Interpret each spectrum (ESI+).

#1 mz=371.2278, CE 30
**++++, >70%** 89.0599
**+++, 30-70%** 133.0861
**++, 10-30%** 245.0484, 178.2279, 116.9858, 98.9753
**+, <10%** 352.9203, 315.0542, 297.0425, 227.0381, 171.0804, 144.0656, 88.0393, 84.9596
Likely Octaethylene glycol, OCCOCCOCCOCCOCCOCCOCCOCCO (C16H34O9, [M+H]+). This scan alone may not settle the call.
Assigned peaks: 89.0599 C4H9O2+ (*CCOCCO); 133.0861 C6H13O3+ (*CCOCCOCCO); 171.0804 C12H11O+
Chance of each structure for C16H34O9 [M+H]+: Octaethylene glycol, OCCOCCOCCOCCOCCOCCOCCOCCO (0.75); other (0.25)

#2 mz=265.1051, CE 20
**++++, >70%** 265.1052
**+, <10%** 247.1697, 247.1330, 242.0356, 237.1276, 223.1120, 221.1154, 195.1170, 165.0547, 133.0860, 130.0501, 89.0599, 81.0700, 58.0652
Mass differences fit CO2 to 221.1154. Small ions: 133.0860 C6H13O3+, 130.0501 C5H8NO3+, 89.0599 C4H9O2+, 81.0700 C6H9+, 58.0652 C3H8N+. Formula: undetermined. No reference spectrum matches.

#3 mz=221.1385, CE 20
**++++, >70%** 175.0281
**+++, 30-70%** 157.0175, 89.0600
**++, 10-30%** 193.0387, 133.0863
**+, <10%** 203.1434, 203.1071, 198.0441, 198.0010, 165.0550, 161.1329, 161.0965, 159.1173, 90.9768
Likely formula C10H20O5 ([M+H]+, ion C10H21O5+). Much of the strong signal is not assigned to this ion.

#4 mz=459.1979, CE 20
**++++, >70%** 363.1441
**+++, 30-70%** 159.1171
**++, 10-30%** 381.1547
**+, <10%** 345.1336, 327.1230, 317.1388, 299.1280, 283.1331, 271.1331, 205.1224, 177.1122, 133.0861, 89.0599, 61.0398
Best ion formula, uncertain: C20H31N2O10+. This scan alone may not settle the call.
Assigned peaks: 89.0599 C4H9O2+; 133.0861 C6H13O3+; 159.1171 C12H15+; 345.1336 C19H21O6+; 363.1441 C19H23O7+ (CH8N2O3 lost); 381.1547 C19H25O8+ (CH6N2O2 lost)

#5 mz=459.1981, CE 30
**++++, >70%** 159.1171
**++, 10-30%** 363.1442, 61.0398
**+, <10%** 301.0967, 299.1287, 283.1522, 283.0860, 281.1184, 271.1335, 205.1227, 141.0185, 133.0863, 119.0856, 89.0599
Best ion formula, uncertain: C20H31N2O10+. This scan alone may not settle the call.
Assigned peaks: 89.0599 C4H9O2+; 141.0185 C6H5O4+; 159.1171 C12H15+; 205.1227 C13H17O2+; 271.1335 C17H19O3+; 299.1287 C18H19O4+; 363.1442 C19H23O7+ (CH8N2O3 lost)

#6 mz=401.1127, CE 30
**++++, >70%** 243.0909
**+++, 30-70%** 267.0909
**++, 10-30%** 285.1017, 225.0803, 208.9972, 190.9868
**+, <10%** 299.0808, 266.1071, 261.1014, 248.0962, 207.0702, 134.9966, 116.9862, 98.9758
Reads as calcium adduct ion (CaC16H25O9+). This scan alone may not settle the call.

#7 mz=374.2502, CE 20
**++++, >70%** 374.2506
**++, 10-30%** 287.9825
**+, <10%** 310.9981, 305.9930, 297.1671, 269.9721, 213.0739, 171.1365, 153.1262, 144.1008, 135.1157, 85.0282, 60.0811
Small ions: 85.0282 C4H5O2+, 60.0811 C3H10N+. Formula: undetermined. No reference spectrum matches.

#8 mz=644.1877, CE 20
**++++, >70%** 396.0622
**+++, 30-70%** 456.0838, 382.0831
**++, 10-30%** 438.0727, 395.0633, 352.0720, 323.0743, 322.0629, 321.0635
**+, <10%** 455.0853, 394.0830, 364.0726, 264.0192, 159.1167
Small ions: 159.1167 C12H15+. Ranked ion formulas (unconfirmed): C29H36NNaO12P+, score 0.19. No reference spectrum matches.

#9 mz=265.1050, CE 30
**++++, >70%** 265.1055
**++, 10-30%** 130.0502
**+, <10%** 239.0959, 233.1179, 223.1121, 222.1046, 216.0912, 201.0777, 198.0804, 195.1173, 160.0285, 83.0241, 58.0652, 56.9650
Best ion formula, uncertain: C12H18NaO5+. The call may need more than this one scan.

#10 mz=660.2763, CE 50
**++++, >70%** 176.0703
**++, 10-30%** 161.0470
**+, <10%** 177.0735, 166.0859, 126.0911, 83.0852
Formula: undetermined. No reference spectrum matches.

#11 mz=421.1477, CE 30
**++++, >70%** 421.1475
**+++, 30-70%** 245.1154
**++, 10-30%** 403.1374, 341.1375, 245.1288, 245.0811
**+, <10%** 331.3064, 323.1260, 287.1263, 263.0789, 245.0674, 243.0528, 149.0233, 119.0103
Best ion formula, uncertain: C19H26NaO9+.
Assigned peaks: 119.0103 C5H4NaO2+; 149.0233 C8H5O3+; 245.0811 C14H13O4+; 245.1154 C13H18NaO3+; 287.1263 C15H20NaO4+; 341.1375 C18H22NaO5+ (CH4O4 lost); 403.1374 C19H24NaO8+ (H2O lost); 421.1475 precursor

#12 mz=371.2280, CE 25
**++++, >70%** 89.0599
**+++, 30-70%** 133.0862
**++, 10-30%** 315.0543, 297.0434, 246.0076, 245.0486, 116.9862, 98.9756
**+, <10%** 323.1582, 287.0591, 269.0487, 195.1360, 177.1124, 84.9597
[M+H]+ of C16H34O9; probably Octaethylene glycol, OCCOCCOCCOCCOCCOCCOCCOCCO or a near isomer. This scan alone may not settle the call.
Assigned peaks: 89.0599 C4H9O2+; 133.0862 C6H13O3+; 177.1124 C8H17O4+
Chance of each structure for C16H34O9 [M+H]+: Octaethylene glycol, OCCOCCOCCOCCOCCOCCOCCOCCO (0.39); other (0.61)

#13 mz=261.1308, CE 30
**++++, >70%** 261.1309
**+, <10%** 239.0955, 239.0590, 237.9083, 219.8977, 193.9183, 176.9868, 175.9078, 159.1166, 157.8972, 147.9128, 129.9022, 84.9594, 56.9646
Formula: undetermined. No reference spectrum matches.

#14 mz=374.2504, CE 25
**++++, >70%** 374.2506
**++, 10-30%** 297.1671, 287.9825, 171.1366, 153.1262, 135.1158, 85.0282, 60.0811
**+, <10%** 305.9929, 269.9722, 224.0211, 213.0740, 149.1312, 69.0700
Small ions: 85.0282 C4H5O2+, 69.0700 C5H9+, 60.0811 C3H10N+. Formula: undetermined. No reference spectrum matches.

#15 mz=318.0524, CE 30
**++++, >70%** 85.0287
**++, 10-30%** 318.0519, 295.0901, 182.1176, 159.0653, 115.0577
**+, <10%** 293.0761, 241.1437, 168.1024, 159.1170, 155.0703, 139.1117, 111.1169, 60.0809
Small ions: 111.1169 C8H15+, 85.0287 C4H5O2+, 60.0809 C3H10N+. Formula: undetermined. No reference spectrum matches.

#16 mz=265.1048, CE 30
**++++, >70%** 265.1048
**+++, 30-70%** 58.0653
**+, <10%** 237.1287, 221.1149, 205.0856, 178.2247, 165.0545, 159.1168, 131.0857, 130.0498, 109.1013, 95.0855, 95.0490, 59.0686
Small ions: 130.0498 C5H8NO3+, 109.1013 C8H13+, 95.0855 C7H11+, 95.0490 C6H7O+, 58.0653 C3H8N+. Formula: undetermined. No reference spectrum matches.

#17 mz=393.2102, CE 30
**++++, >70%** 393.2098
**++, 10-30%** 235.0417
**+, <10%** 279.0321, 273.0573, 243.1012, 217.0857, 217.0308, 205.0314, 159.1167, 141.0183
Best ion formula, uncertain: C16H34NaO9+. Another ion of the same compound would help confirm this.

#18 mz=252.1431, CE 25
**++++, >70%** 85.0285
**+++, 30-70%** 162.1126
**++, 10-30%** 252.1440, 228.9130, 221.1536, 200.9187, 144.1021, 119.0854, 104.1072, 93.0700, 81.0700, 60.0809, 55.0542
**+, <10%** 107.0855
Small ions: 162.1126 C7H16NO3+, 144.1021 C7H14NO2+, 119.0854 C9H11+, 107.0855 C8H11+, 104.1072 C5H14NO+, 93.0700 C7H9+, 81.0700 C6H9+, 60.0809 C3H10N+, 55.0542 C4H7+. Formula: undetermined. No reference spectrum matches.

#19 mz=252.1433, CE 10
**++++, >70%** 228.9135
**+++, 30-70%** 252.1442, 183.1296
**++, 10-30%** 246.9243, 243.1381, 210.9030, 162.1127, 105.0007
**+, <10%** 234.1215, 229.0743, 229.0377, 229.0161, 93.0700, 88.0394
Small ions: 162.1127 C7H16NO3+, 88.0394 C3H6NO2+. Formula: undetermined. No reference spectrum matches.

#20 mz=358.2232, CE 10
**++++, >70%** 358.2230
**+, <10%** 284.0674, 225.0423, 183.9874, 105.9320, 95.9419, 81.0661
The ion is C18H32NO6+. This scan alone may not settle the call.

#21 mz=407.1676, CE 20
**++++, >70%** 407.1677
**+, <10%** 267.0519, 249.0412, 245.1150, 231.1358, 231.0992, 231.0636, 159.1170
Best ion formula, uncertain: C19H28NaO8+.
Assigned peaks: 159.1170 C12H15+; 231.0636 C11H12NaO4+; 231.0992 C12H16NaO3+; 231.1358 C13H20NaO2+; 245.1150 C13H18NaO3+; 407.1677 precursor

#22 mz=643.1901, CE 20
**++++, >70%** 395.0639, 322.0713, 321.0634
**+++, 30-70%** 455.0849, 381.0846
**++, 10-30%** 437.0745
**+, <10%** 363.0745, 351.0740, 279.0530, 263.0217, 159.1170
Ranked ion formulas (unconfirmed): C32H32N2NaO11+, score 0.25. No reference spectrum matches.

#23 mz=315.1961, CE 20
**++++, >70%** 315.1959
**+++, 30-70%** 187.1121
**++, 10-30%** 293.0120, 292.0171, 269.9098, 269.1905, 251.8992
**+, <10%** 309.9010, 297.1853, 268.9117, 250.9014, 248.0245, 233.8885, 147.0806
[M+H]+ of C20H26O3; a weak lead is CC(C)c1ccc2c(c1)C(=O)CC1C(C)(C(=O)O)CCCC21C or something close to it.

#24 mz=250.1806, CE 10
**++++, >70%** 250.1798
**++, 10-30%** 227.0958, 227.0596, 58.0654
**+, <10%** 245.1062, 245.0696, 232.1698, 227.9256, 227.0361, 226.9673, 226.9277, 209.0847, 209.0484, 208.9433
Tentatively N,O-Desmethyltramadol, CN(C)CC1CCCCC1(O)c1cccc(O)c1 (C15H23NO2, [M+H]+).

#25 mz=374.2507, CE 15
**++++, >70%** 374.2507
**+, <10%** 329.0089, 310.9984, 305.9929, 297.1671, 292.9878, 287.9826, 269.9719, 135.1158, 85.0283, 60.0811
Small ions: 85.0283 C4H5O2+, 60.0811 C3H10N+. Formula: undetermined. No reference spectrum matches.

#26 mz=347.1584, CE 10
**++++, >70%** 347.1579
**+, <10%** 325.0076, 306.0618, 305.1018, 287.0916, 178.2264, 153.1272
Best ion formula, uncertain: C16H24N2NaO5+. This scan alone may not settle the call.

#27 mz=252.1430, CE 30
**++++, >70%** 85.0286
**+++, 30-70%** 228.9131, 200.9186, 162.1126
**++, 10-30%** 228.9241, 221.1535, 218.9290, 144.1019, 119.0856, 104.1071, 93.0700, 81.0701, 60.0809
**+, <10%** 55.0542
Small ions: 162.1126 C7H16NO3+, 144.1019 C7H14NO2+, 119.0856 C9H11+, 104.1071 C5H14NO+, 93.0700 C7H9+, 81.0701 C6H9+, 60.0809 C3H10N+, 55.0542 C4H7+. Formula: undetermined. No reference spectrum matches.

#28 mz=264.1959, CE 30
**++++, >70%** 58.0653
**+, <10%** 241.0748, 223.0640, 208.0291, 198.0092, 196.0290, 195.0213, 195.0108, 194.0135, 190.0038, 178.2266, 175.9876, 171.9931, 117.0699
Likely formula C16H25NO2 ([M+H]+, ion C16H26NO2+). This scan alone may not settle the call.
Assigned peaks: 58.0653 C3H8N+

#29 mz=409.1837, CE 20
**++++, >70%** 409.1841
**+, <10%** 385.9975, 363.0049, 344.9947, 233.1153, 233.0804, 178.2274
The ion is C16H34KO9+. Another ion of the same compound would help confirm this.

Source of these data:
Species named by the depositors: Homo sapiens
Dataset: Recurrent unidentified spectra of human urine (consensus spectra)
